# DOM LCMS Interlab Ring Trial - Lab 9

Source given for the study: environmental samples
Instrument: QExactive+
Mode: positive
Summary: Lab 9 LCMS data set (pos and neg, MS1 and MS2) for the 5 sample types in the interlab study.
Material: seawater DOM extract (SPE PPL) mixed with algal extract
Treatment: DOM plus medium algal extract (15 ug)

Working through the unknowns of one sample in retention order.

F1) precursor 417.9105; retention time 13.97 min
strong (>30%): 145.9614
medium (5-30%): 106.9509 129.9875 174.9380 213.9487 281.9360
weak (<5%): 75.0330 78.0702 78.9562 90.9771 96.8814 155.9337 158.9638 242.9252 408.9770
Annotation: Reads as inorganic or metal-containing ion.

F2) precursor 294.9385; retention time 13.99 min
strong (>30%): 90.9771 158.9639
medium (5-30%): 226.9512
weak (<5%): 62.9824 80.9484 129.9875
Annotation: Reads as inorganic or metal-containing ion.

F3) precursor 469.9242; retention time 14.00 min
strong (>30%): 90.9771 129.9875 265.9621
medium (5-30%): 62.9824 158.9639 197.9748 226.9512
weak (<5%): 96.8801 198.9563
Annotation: Reads as inorganic or metal-containing ion.

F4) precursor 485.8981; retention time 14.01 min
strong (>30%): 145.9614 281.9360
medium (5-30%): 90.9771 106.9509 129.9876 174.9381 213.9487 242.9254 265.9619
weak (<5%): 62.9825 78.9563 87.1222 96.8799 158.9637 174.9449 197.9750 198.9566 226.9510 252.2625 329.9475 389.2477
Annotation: Reads as inorganic or metal-containing ion.

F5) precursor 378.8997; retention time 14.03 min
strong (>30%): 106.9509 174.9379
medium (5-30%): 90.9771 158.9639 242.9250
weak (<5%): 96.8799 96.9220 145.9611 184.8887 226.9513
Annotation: Reads as inorganic or metal-containing ion.

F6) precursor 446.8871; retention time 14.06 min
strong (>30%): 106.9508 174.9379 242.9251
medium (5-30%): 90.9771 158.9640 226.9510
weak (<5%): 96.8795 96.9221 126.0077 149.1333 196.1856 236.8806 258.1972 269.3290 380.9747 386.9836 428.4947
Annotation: Reads as inorganic or metal-containing ion.

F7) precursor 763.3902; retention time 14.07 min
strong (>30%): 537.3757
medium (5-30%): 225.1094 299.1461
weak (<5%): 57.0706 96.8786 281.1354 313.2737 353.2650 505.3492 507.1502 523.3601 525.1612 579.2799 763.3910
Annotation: A weak lead: SQDG 26:1;O2, C35H64O14S, [M+Na]+.
Peaks:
- m/z 225.1094 C10H18NaO4+
- m/z 299.1461 C19H23OS+
- m/z 313.2737 C19H37O3+
- m/z 525.1612 C19H34NaO13S+
- m/z 763.3910 C35H64NaO14S+ (precursor)

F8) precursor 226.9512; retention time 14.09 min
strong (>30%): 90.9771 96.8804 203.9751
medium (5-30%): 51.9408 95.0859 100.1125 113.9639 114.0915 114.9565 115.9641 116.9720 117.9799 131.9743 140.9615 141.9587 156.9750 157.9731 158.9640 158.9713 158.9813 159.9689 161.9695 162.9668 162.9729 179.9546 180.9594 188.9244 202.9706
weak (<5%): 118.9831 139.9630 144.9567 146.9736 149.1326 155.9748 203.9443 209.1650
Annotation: Reads as inorganic or metal-containing ion.

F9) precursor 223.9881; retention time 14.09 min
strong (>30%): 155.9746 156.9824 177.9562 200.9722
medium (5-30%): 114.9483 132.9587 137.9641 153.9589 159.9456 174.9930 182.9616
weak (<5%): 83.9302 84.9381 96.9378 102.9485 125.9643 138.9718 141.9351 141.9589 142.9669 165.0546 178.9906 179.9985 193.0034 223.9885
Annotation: Reads as inorganic or metal-containing ion.

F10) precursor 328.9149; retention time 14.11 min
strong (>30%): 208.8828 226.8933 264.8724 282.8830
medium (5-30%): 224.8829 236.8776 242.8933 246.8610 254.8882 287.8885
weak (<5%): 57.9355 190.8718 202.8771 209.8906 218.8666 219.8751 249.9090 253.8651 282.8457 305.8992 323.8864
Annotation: Reads as inorganic or metal-containing ion.

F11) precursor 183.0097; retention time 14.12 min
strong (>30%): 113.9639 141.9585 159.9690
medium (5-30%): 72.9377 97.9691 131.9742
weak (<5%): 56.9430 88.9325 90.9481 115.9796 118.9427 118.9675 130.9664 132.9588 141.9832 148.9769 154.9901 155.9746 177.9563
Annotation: Reads as inorganic or metal-containing ion.

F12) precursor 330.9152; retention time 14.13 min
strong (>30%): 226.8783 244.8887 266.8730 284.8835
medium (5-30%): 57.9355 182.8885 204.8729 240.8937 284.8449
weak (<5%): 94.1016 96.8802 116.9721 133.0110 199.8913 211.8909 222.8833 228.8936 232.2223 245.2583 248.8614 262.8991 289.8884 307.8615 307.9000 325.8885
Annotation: Reads as inorganic or metal-containing ion.

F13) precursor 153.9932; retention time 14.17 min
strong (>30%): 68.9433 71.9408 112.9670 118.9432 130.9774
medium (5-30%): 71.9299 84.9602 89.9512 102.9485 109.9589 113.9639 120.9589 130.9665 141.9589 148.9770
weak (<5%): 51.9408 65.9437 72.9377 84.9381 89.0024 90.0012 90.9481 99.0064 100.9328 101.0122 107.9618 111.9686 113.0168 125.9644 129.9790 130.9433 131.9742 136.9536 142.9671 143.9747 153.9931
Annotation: Reads as inorganic or metal-containing ion.

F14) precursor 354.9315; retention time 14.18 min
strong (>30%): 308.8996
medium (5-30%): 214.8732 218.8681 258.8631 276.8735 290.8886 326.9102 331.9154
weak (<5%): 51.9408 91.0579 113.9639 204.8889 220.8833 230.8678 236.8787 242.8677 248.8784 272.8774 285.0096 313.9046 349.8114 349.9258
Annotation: Reads as inorganic or metal-containing ion.

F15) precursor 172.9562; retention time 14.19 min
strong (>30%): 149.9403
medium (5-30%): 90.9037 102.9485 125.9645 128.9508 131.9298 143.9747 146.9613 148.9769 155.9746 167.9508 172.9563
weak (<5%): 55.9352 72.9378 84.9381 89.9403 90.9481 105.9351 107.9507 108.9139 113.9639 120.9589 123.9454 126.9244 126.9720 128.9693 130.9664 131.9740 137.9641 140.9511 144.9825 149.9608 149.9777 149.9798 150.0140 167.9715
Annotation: Reads as inorganic or metal-containing ion.

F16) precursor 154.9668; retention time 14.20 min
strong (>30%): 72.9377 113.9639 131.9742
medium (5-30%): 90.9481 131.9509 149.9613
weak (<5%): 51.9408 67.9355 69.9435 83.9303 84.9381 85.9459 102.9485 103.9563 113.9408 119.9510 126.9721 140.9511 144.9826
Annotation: Reads as inorganic or metal-containing ion.
